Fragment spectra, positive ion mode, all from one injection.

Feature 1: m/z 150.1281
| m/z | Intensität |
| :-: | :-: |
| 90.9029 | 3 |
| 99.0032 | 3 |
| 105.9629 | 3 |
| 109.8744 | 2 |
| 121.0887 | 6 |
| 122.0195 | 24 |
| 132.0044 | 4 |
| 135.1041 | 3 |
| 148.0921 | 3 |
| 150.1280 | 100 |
The ion is C10H16N+. RT = 1.0 min

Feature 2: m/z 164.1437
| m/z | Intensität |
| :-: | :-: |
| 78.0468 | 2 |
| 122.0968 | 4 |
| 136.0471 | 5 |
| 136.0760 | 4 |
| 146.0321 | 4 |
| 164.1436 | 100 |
Likely formula C11H17N ([M+H]+, ion C11H18N+). RT = 1.4 min

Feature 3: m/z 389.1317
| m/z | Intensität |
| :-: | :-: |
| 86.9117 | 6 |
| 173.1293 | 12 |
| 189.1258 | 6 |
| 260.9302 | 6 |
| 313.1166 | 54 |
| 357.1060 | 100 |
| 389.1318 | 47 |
Likely formula C17H22N2O7 ([M+Na]+, ion C17H22N2NaO7+). This ion alone may not settle the call. (p = 0.90). RT = 1.9 min.
Assigned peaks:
- 189.1258 C11H18NaO+
- 313.1166 C15H18N2NaO4+ (C2H4O3 lost)
- 357.1060 C16H18N2NaO6+ (CH4O lost)
- 389.1318 precursor

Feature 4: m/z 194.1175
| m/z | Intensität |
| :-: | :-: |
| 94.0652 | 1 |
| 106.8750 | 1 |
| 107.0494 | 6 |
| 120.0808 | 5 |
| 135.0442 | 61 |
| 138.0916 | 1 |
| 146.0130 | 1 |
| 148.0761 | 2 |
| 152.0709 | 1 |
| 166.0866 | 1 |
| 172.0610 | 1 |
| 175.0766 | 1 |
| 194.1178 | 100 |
[M]+ of C11H16NO2; best candidate, uncertain: (4-carboxyphenyl)methyl-trimethylazanium, C[N+](C)(C)Cc1ccc(C(=O)O)cc1. (p = 0.54). RT = 2.3 min.
Assigned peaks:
- 107.0494 C7H7O+ (C4H9NO lost)
- 120.0808 C8H10N+ (C3H6O2 lost)
- 135.0442 C8H7O2+ (C3H9N lost)
- 194.1178 precursor
Candidates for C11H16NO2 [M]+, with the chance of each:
- 54% (4-carboxyphenyl)methyl-trimethylazanium, C[N+](C)(C)Cc1ccc(C(=O)O)cc1
- 6% (3-carboxyphenyl)methyl-trimethylazanium, C[N+](C)(C)Cc1cccc(C(=O)O)c1
- 40% none of these

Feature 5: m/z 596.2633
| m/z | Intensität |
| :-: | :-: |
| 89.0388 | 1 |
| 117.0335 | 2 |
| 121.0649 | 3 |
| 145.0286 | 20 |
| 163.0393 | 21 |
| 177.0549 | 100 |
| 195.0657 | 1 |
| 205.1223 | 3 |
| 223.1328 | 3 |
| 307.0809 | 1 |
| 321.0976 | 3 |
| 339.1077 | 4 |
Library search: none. Tentative formulas, best first: C29H43NO10P+ 0.23. RT = 3.0 min

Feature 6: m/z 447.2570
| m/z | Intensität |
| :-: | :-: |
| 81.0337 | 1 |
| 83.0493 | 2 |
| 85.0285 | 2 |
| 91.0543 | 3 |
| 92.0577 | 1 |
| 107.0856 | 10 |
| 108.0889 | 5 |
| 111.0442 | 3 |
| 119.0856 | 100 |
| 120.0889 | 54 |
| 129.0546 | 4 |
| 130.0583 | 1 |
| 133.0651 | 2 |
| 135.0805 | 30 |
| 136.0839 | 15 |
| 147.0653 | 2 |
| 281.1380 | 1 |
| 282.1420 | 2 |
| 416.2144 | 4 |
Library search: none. No formula scored well. By mass alone: 119.0856 C9H11+, 107.0856 C8H11+. RT = 4.8 min

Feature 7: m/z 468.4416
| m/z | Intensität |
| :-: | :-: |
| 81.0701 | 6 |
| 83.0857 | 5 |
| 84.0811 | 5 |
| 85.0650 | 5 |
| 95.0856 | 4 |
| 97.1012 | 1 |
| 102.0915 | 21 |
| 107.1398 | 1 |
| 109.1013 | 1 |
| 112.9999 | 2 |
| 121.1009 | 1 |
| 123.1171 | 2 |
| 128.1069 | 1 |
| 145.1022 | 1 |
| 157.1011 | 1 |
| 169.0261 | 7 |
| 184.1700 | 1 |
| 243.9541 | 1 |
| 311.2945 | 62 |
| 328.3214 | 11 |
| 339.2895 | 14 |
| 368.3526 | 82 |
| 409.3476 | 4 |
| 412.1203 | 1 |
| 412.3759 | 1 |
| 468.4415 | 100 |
[M+H]+ of C29H57NO3; a weak lead is CCCCCCCCCCCCCCCCCC(=O)OCCN1C(C)(C)CC(O)CC1(C)C or something close to it. (p = 0.54). RT = 5.4 min.
Assigned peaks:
- 81.0701 C6H9+
- 83.0857 C6H11+
- 84.0811 C5H10N+
- 85.0650 C5H9O+
- 95.0856 C7H11+
- 102.0915 C5H12NO+
- 311.2945 C20H39O2+
- 328.3214 C20H42NO2+
- 339.2895 C21H39O3+
- 368.3526 C23H46NO2+
- 468.4415 precursor
Candidates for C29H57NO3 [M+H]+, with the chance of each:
- 54% CCCCCCCCCCCCCCCCCC(=O)OCCN1C(C)(C)CC(O)CC1(C)C
- 46% none of these

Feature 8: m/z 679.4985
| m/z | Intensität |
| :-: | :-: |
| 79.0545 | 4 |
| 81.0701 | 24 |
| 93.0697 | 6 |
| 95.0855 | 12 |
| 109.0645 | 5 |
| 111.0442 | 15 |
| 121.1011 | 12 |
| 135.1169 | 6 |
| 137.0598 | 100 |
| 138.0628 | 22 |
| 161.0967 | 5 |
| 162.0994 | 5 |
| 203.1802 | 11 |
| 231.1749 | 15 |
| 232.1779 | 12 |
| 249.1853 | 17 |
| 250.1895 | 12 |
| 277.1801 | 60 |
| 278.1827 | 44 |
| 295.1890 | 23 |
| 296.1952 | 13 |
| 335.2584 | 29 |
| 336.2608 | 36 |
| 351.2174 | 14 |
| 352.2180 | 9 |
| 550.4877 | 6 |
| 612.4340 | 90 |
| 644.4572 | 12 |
Likely formula C39H64O8 ([M+NH4]+, ion C39H68NO8+). The selected precursor is its M+1 isotope peak. (p = 0.74). RT = 5.9 min

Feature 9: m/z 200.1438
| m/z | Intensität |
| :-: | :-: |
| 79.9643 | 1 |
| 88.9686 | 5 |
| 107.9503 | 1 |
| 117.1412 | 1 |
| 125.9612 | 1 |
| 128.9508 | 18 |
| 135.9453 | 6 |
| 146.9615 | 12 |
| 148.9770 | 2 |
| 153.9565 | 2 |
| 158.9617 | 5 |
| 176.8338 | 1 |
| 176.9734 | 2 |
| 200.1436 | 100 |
Reads as inorganic or metal-containing ion. (p = 0.80). RT = 8.2 min

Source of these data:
Organism: Cucumis melo (melon)
Instrument: Q Exactive
Study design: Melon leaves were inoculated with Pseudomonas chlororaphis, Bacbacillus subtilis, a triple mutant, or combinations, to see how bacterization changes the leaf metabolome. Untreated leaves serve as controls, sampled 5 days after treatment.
This injection: material: leaves; time: 5 days; treatment: Bacillus subtilis triple mutant alone
Data set: bacterized leaves
Keywords: Leaves changes after bacterization
